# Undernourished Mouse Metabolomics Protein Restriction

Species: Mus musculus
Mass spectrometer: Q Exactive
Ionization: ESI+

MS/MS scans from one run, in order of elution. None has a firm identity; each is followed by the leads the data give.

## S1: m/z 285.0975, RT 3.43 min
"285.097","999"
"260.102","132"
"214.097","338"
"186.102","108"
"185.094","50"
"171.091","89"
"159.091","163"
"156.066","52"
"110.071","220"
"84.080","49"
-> Ranked ion formulas (unconfirmed): C14H13N4O3+, score 0.53. If right, neutral C14H12N4O3, [M+H]+. If C14H13N4O3+: peaks explained: 214.097 C12H12N3O+, 186.102 C11H12N3+, 171.091 C11H11N2+, 159.091 C10H11N2+, 110.071 C5H8N3+. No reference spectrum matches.

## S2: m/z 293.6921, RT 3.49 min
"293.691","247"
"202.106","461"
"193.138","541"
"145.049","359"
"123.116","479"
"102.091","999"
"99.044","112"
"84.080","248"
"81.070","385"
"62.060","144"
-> By mass alone: 84.080 C5H10N+, 81.070 C6H9+, 62.060 C2H8NO+. Often a marker: 84.080 (lysine or pipecolate immonium); isomers are possible. No formula scored well. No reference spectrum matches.

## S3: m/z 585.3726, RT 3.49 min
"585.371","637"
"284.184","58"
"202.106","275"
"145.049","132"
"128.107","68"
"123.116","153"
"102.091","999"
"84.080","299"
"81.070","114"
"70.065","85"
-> By mass alone: 123.116 C9H15+, 84.080 C5H10N+, 81.070 C6H9+, 70.065 C4H8N+. Often a marker: 84.080 (lysine or pipecolate immonium); isomers are possible. Ranked ion formulas (unconfirmed): C30H53N2O9+, score 0.12. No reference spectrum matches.
